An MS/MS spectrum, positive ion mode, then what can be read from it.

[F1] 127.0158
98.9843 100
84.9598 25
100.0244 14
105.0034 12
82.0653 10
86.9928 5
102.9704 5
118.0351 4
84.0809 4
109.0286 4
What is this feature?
Neutral losses: C2H4 to 98.9843. Tentative composition C2H8O4P+. Estimated probability 0.84. Observed at 18 s.
Structure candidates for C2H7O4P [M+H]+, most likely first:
34% Ethyl dihydrogen phosphate, CCOP(=O)(O)O
4% O=P(O)(O)CCO
62% other

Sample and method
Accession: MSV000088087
